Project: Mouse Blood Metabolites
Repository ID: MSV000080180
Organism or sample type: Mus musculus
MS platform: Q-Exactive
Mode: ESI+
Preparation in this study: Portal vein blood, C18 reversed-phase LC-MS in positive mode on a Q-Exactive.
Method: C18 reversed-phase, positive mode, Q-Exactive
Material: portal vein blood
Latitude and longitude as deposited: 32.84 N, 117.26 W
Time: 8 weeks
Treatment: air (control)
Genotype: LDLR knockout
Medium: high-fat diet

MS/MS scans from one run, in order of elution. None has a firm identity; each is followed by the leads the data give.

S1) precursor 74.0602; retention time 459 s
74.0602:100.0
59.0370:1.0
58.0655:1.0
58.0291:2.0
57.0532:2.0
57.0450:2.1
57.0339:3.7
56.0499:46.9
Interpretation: Ion formula probably C3H8NO+. (p = 0.89).
Fragment ions: 74.0602: C3H8NO+ precursor; 58.0291: C2H4NO+ (CH4 lost); 57.0339: C3H5O+ (NH3 lost); 56.0499: C3H6N+ (H2O lost)
Structure candidates for C3H7NO [M+H]+, most likely first: 2-aminoprop-2-en-1-ol, C=C(N)CO (15%); N-Methylacetamide, CNC(C)=O (11%); Propanamide, CCC(N)=O (9%); 3-aminoprop-2-en-1-ol, NC=CCO (8%); Aminoacetone, CC(=O)CN (7%); none of these (50%)

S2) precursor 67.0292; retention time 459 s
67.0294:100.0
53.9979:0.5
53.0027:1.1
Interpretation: Ion formula probably C3H3N2+. Possibly formed in the source.

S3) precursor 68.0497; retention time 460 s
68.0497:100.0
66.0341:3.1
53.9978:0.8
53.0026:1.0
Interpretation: Ion formula probably C4H6N+.

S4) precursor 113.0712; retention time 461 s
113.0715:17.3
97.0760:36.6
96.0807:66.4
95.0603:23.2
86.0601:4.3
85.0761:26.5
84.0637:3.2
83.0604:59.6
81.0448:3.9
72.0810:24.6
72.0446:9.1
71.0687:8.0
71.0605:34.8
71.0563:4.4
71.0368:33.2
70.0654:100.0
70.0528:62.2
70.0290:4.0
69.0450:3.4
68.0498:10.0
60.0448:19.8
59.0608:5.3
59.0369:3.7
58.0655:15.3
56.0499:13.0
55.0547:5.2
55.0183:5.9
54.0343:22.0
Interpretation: Ion C5H9N2O+, likely [M+H]+ of C5H8N2O; structure open. (p = 0.75).
Fragment ions: 113.0715: C5H9N2O+ precursor; 95.0603: C5H7N2+ (H2O lost); 86.0601: C4H8NO+ (HCN lost); 85.0761: C4H9N2+ (CO lost); 83.0604: C4H7N2+ (CH2O lost); 72.0446: C3H6NO+ (C2H3N lost); 71.0605: C3H7N2+ (C2H2O lost); 70.0654: C4H8N+ (HNCO lost); 68.0498: C4H6N+ (CH3NO lost); 60.0448: C2H6NO+ (C3H3N lost); 59.0608: C2H7N2+ (C3H2O lost); 58.0655: C3H8N+ (C2HNO lost); 56.0499: C3H6N+ (C2H3NO lost); 55.0547: C4H7+ (CH2N2O lost); 55.0183: C3H3O+ (C2H6N2 lost); 54.0343: C3H4N+ (C2H5NO lost)

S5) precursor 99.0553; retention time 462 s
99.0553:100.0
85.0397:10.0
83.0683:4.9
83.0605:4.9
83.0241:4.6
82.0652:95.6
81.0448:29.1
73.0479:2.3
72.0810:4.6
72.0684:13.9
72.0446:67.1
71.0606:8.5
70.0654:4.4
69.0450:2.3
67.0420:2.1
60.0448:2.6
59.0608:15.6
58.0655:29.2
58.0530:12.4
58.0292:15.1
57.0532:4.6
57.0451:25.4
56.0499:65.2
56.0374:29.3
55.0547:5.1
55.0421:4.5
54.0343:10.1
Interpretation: Ion C4H7N2O+, likely [M+H]+ of C4H6N2O; structure open. (p = 0.90).
Fragment ions: 99.0553: C4H7N2O+ precursor; 85.0397: C3H5N2O+ (CH2 lost); 83.0241: C3H3N2O+ (CH4 lost); 81.0448: C4H5N2+ (H2O lost); 72.0446: C3H6NO+ (HCN lost); 71.0606: C3H7N2+ (CO lost); 58.0292: C2H4NO+ (C2H3N lost); 57.0451: C2H5N2+ (C2H2O lost); 56.0499: C3H6N+ (HNCO lost); 54.0343: C3H4N+ (CH3NO lost)

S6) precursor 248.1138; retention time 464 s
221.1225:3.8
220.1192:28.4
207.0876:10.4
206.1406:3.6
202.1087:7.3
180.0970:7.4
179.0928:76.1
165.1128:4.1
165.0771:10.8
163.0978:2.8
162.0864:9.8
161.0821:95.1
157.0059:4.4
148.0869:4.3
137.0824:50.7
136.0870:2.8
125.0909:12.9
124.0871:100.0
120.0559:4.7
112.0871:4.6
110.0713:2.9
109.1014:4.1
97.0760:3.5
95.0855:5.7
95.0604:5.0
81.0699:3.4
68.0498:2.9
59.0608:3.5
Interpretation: Ion formula probably C11H14N5O2+. (p = 0.61).
Fragment ions: 220.1192: C10H14N5O+ (CO lost); 207.0876: C9H11N4O2+ (C2H3N lost); 202.1087: C10H12N5+ (CH2O2 lost); 179.0928: C8H11N4O+ (C3H3NO lost); 165.1128: C8H13N4+ (C3HNO2 lost); 165.0771: C7H9N4O+ (C4H5NO lost); 161.0821: C8H9N4+ (C3H5NO2 lost); 148.0869: C8H10N3+; 137.0824: C6H9N4+; 124.0871: C6H10N3+; 120.0559: C6H6N3+; 112.0871: C5H10N3+; 109.1014: C8H13+; 95.0855: C7H11+; 95.0604: C5H7N2+

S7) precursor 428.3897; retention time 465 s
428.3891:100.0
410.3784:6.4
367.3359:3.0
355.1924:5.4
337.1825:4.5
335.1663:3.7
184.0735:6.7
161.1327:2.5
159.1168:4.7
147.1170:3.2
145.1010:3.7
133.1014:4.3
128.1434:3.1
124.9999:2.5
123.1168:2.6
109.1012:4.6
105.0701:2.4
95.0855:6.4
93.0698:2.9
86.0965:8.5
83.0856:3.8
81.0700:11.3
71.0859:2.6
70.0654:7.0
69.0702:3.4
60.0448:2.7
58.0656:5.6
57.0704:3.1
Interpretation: Precursor loses H2O to 410.3784. Formula candidates: C29H50NO+, score 0.89. The first would be C29H49NO as [M+H]+. If C29H50NO+: fragment formulas: 410.3784 C29H48N+, 367.3359 C27H43+, 161.1327 C12H17+, 159.1168 C12H15+, 147.1170 C11H15+, 145.1010 C11H13+, 133.1014 C10H13+, 128.1434 C8H18N+, 123.1168 C9H15+, 109.1012 C8H13+, 105.0701 C8H9+, 95.0855 C7H11+, 93.0698 C7H9+, 86.0965 C5H12N+, 83.0856 C6H11+, 81.0700 C6H9+, 71.0859 C5H11+, 70.0654 C4H8N+, 69.0702 C5H9+, 60.0448 C2H6NO+, 58.0656 C3H8N+, 57.0704 C4H9+. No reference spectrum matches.

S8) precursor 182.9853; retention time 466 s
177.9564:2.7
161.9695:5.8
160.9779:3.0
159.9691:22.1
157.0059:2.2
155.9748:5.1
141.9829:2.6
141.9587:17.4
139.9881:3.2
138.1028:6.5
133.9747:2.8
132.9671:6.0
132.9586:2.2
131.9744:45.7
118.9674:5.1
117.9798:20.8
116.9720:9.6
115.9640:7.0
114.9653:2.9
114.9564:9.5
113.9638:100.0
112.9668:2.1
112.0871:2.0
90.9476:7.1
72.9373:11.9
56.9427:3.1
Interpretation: Reads as inorganic or metal-containing ion. (p = 0.80)

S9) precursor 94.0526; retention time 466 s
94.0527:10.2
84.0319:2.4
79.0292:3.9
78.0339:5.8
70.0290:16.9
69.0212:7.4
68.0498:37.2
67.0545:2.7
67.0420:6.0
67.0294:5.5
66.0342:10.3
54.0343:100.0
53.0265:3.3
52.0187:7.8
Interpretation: By mass alone: 78.0339 C5H4N+, 67.0294 C3H3N2+, 66.0342 C4H4N+, 54.0343 C3H4N+, 52.0187 C3H2N+. Formula: undetermined. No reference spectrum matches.

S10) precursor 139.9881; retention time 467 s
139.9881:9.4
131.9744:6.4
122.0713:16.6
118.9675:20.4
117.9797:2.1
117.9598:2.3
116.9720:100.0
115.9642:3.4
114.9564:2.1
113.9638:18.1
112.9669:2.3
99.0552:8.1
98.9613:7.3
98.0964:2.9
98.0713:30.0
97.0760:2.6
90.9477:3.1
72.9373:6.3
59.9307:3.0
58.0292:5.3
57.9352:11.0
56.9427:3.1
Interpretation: Reads as inorganic or metal-containing ion. (p = 0.80)

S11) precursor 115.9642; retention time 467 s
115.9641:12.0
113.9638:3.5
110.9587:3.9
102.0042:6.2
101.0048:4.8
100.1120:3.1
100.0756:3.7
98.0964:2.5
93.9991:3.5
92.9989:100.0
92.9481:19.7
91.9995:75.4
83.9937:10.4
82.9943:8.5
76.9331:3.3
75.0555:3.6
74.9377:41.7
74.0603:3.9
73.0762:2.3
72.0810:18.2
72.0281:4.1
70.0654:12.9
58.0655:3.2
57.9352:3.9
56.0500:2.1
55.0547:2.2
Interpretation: Formula: undetermined. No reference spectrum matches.

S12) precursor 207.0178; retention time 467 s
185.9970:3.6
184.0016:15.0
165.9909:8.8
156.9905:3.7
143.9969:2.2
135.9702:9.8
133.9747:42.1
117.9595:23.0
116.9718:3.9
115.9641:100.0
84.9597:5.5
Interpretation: Reads as inorganic or metal-containing ion. (p = 0.80)

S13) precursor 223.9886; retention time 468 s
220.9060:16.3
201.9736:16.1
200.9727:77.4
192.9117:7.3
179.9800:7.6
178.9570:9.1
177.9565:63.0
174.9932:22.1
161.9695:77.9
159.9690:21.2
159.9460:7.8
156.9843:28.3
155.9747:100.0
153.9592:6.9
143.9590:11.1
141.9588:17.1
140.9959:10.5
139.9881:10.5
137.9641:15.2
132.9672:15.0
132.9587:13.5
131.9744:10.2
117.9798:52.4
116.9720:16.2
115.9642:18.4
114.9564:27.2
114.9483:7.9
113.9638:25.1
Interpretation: Reads as inorganic or metal-containing ion. (p = 0.80)

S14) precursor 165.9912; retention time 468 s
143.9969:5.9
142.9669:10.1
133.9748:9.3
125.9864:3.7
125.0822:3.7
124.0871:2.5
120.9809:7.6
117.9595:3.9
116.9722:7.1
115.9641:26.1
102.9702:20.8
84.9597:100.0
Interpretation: Reads as inorganic or metal-containing ion. (p = 0.80)

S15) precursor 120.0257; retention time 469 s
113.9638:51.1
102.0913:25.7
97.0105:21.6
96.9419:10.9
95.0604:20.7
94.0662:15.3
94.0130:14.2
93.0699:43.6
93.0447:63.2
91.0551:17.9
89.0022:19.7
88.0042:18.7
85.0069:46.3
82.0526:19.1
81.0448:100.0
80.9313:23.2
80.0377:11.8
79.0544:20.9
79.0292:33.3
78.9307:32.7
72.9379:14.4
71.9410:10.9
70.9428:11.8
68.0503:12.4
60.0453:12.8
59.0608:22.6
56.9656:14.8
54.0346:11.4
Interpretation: Formula: undetermined. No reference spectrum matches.

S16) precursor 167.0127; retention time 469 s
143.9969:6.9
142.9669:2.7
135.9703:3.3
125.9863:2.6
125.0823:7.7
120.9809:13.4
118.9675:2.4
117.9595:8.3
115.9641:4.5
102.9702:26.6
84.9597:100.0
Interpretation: Reads as inorganic or metal-containing ion. (p = 0.80)

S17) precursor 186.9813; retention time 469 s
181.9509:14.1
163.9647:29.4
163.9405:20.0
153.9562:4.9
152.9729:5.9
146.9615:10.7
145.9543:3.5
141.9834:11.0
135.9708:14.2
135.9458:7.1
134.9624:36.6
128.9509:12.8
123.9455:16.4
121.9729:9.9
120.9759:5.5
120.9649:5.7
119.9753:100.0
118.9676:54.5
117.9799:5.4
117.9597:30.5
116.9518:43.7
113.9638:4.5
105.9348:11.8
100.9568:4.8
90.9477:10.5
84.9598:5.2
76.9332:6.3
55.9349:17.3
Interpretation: Reads as inorganic or metal-containing ion. (p = 0.80)

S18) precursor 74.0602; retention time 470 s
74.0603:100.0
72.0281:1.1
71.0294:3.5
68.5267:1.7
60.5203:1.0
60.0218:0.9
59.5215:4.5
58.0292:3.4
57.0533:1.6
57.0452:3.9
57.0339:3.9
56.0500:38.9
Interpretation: Ion C3H8NO+, likely [M+H]+ of C3H7NO; structure open. (p = 0.95).
Fragment ions: 74.0603: C3H8NO+ precursor; 58.0292: C2H4NO+ (CH4 lost); 57.0339: C3H5O+ (NH3 lost); 56.0500: C3H6N+ (H2O lost)
Structure candidates for C3H7NO [M+H]+, most likely first: Aminoacetone, CC(=O)CN (42%); Acetone oxime, CC(C)=NO (6%); N-Methylacetamide, CNC(C)=O (3%); 3-Aminopropanal, NCCC=O (3%); none of these (46%)

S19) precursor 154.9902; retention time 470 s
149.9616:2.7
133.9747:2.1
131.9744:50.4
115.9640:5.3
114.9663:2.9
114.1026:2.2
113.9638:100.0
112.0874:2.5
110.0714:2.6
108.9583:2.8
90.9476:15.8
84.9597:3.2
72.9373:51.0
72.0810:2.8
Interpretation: Reads as inorganic or metal-containing ion. (p = 0.80)
